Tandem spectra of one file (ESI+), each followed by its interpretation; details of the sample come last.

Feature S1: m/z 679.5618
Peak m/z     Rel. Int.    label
59.0619      8
257.2280     4
293.2089     25
311.2256     9
339.2867     5
369.3525     100          C27H45+
379.3071     6
581.5337     7            C40H69O2+ (C5H6O2 lost)
621.5355     5
621.6216     5
644.5527     8
644.5876     8
661.6534     6
679.5607     23           C45H75O4+ (precursor)
Call: Ion formula probably C45H75O4+. Likely class: Steroids and steroid derivatives. This scan alone may not settle the call. Elutes at 526 s.

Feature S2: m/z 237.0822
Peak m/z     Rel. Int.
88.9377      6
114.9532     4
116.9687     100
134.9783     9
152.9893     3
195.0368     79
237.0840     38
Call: Probably not a sample metabolite as such: calcium adduct ion, CaC8H21O3S+. Elutes at 536 s.

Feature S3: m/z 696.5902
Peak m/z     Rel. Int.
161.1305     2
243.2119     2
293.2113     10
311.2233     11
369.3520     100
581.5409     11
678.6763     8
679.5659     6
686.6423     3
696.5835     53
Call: Formula candidates: C45H78NO4+, score 0.78; C40H78N3O6+, score 0.19. Top candidate: [M+NH4]+ of C45H74O4. Under C45H78NO4+: peaks explained: 679.5659 C45H75O4+, 369.3520 C27H45+, 311.2233 C18H31O4+, 293.2113 C18H29O3+. Elutes at 547 s.

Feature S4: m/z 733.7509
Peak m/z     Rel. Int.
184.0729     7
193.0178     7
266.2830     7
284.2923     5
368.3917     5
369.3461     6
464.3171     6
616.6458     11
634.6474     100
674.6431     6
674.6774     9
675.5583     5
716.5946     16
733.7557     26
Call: Formula candidates: C48H97N2O2+, score 0.13. Elutes at 547 s.

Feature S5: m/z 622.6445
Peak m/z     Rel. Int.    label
263.2396     2
268.3010     20           C18H38N+
282.3155     9            C19H40N+
286.3106     4            C18H40NO+
321.2788     73
323.2953     59           C21H39O2+
325.3098     63           C21H41O2+
340.3538     3
354.3727     8            C23H48NO+
604.6393     40           C41H82NO+ (H2O lost)
605.5540     3
622.6476     100          C41H84NO2+ (precursor)
Call: Ion formula probably C41H84NO2+. Elutes at 548 s.

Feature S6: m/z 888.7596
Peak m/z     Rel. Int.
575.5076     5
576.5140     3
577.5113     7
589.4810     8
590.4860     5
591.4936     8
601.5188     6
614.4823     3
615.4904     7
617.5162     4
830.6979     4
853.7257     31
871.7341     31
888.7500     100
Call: Precursor loses NH3 to 871.7341, H2O + NH3 to 853.7257. Elutes at 553 s.

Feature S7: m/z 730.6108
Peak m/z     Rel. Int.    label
161.1332     3
184.0727     5
243.2109     3
327.2294     4
367.3390     8            C27H43+
369.3523     100          C27H45+
665.4073     2
689.5967     2
695.4457     2
695.5139     3
695.5823     23           C49H75O2+ (H2O + NH3 lost)
712.5966     3
713.5037     3
713.5460     3
Call: Probably CE 22:6;O, C49H76O3, as [M+NH4]+. Elutes at 555 s.

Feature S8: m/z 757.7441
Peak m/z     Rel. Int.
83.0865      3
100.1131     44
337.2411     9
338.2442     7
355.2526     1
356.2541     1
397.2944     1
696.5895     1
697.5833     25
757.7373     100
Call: By mass alone: 100.1131 C6H14N+, 83.0865 C6H11+. Elutes at 558 s.

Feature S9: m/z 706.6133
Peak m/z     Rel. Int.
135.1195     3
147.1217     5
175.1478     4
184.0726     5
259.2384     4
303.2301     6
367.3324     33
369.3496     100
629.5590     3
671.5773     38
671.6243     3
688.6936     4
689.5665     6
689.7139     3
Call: Ion formula C47H80NO3+; adduct and structure open. This scan alone may not settle the call. Elutes at 560 s.

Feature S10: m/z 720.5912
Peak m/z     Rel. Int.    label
147.1200     4
161.1334     4            C12H17+
243.2151     4
287.2679     3
317.2031     4
335.2258     5
369.3537     100          C27H45+
579.5306     21
605.5512     4
641.6258     5
685.5486     10
685.6106     8
703.5499     6
720.5991     73           C47H78NO4+ (precursor)
Call: Tentatively CCCCCC(O)C=CC1C(=O)C=CC1CC=CCCCC(=O)OC1CCC2(C)C(=CCC3C2CCC2(C)C(C(C)CCCC(C)C)CCC32)C1 (C47H74O4, [M+NH4]+). Likely class: Steroids and steroid derivatives. This scan alone may not settle the call. Elutes at 560 s.
Chance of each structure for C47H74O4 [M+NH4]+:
  0.56 CCCCCC(O)C=CC1C(=O)C=CC1CC=CCCCC(=O)OC1CCC2(C)C(=CCC3C2CCC2(C)C(C(C)CCCC(C)C)CCC32)C1
  0.44 other

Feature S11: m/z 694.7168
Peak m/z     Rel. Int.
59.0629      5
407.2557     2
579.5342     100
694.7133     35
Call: Likely inorganic or metal-containing ion. Elutes at 562 s.

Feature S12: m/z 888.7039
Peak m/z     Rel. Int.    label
253.0905     5
279.2314     4            C18H31O2+
575.5024     77           C37H67O4+
577.5162     9
589.4824     85           C37H65O5+
591.4975     90           C37H67O5+
593.4539     4
595.4705     11           C39H63O4+
601.5182     40           C39H69O4+
603.5350     8            C39H71O4+
615.4945     100
617.5132     13           C39H69O5+
853.7214     10
871.7369     75
Call: Ion formula C57H94NO6+; adduct and structure open. Likely class: Glycerolipids. Elutes at 563 s.

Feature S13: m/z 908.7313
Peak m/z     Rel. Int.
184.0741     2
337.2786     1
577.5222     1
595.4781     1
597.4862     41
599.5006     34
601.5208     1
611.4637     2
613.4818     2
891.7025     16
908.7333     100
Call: Ion C57H98NO7+, likely [M+NH4]+ of C57H94O7; structure open. Elutes at 565 s.

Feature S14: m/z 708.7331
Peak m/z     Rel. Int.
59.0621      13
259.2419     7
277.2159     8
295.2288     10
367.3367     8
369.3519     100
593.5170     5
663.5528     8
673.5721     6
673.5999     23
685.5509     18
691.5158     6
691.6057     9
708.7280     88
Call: Formula candidates: C50H94N+, score 0.10. Elutes at 570 s.

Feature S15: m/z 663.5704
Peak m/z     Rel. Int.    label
135.1181     2
147.1161     2
161.1312     3
179.1412     2
243.2103     2
277.2155     13           C18H29O2+
295.2255     28           C18H31O3+
369.3513     100          C27H45+
551.3281     2
663.5641     34
Call: Ion C45H75O3+, likely [M+H]+ of C45H74O3; structure open. Elutes at 572 s.
Chance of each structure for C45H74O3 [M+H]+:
  0.14 CCCCCc1oc(CCCCCCC(=O)OC2CCC3(C)C(=CCC4C3CCC3(C)C(C(C)CCCC(C)C)CCC43)C2)c(C)c1C
  0.86 other

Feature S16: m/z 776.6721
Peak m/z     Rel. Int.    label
479.4127     4            C30H55O4+
503.4164     5
505.4207     5
519.4356     8
522.5234     8            C34H68NO2+
533.4426     5            C33H59NO4+•
559.4692     5
575.5030     30           C37H67O4+
716.4478     3
716.4783     4
758.7156     7
758.7445     3
759.6119     4
776.6778     100          C48H90NO6+ (precursor)
Call: Ion formula probably C48H90NO6+. Likely class: Glycerolipids. Elutes at 575 s.

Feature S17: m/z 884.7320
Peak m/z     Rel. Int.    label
573.4868     51           C37H65O4+
575.5020     55           C37H67O4+
587.4622     2
597.4849     1
599.4982     2
601.5135     5
611.4727     2            C39H63O5+
625.5108     3
690.5306     3            C41H72NO7+ (C14H26 lost)
849.6882     2
867.7068     21           C55H95O7+ (NH3 lost)
884.7318     100          C55H98NO7+ (precursor)
Call: Ion formula probably C55H98NO7+. Elutes at 576 s.

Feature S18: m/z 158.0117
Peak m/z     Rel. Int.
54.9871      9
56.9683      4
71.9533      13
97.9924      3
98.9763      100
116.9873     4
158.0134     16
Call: Likely inorganic or metal-containing ion. Elutes at 577 s.

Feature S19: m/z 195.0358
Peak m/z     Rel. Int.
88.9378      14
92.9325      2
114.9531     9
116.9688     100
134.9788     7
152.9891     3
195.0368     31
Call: Likely inorganic or metal-containing ion. Elutes at 577 s.

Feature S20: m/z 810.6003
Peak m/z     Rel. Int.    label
184.0730     11           C5H15NO4P+
537.4474     2            C33H62O3P+
537.4979     1
551.5034     1            C35H67O4+
578.5307     1
616.1545     1
627.5376     1            C41H71O4+ (C5H14NO4P lost)
627.5734     1            C42H75O3+ (C4H10NO5P lost)
663.6123     1
751.5065     1
751.5582     2
751.6089     1
793.6752     2
810.5975     100          C46H85NO8P+ (precursor)
Call: Ion C46H85NO8P+, likely [M+H]+ of C46H84NO8P; structure open. Likely class: Glycerophospholipids. Elutes at 577 s.

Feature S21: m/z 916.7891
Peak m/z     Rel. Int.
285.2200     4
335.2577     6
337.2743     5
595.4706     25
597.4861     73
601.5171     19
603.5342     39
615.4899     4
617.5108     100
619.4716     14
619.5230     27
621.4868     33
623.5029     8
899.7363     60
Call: Ion formula probably C57H106NO7+. This scan alone may not settle the call. Elutes at 578 s.

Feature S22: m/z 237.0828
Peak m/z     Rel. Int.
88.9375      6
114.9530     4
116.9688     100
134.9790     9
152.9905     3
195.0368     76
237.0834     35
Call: Probably not a sample metabolite as such: calcium adduct ion, CaC8H21O3S+. Elutes at 579 s.

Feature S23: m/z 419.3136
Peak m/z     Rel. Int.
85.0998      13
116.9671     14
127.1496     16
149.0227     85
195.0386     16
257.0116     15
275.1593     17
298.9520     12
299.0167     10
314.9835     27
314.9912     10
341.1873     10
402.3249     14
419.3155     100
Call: Ion formula C26H43O4+; adduct and structure open. Elutes at 580 s.

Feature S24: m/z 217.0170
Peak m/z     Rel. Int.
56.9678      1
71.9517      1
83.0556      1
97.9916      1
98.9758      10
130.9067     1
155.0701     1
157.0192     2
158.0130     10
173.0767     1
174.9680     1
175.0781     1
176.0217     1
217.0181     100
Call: Probably not a sample metabolite as such: iron adduct ion, FeC10H11NO+. Elutes at 582 s.

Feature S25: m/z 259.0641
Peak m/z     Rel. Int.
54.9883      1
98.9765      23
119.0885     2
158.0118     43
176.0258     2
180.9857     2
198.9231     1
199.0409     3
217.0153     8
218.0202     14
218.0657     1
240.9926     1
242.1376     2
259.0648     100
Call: Probably not a sample metabolite as such: iron adduct ion, FeC13H17NO+. Elutes at 582 s.

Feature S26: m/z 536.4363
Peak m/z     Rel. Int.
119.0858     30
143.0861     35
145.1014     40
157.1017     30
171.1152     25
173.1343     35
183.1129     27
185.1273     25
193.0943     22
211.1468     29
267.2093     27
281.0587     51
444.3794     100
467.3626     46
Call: By mass alone: 157.1017 C12H13+, 145.1014 C11H13+, 143.0861 C11H11+, 119.0858 C9H11+. Elutes at 582 s.

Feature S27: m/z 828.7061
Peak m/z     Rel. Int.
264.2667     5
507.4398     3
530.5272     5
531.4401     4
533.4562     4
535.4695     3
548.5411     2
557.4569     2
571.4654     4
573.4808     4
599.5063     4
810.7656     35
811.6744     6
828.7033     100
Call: Ion formula probably C52H94NO6+. Elutes at 585 s.

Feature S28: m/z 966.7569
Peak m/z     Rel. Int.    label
165.0918     2
429.3709     100          C29H49O2+
430.3750     91
431.3766     3
445.3673     10           C29H49O3+
446.3708     11
488.4268     3
621.4799     5
621.5051     3
645.4949     3
772.6477     6            C48H86NO6+ (C15H14 lost)
897.7031     3
949.7560     2
Call: Ion C63H100NO6+, likely [M+NH4]+ of C63H96O6; structure open. Elutes at 589 s.

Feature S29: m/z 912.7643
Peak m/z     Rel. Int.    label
339.2890     2
577.5162     3
597.4843     4
599.5001     5
601.5184     80           C39H69O4+
603.5327     44           C39H71O4+
613.4792     5
615.4958     3
625.5178     4            C41H69O4+
877.7221     3
895.7384     23           C57H99O7+ (NH3 lost)
912.7619     100          C57H102NO7+ (precursor)
Call: Ion formula probably C57H102NO7+. Elutes at 594 s.

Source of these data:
Organism: Homo sapiens
Sample: clinical group: treatment-resistant depression; treatment: electroconvulsive therapy; method: QTOF positive mode; time: about 3 weeks, before tenth ECT; material: blood plasma
Title: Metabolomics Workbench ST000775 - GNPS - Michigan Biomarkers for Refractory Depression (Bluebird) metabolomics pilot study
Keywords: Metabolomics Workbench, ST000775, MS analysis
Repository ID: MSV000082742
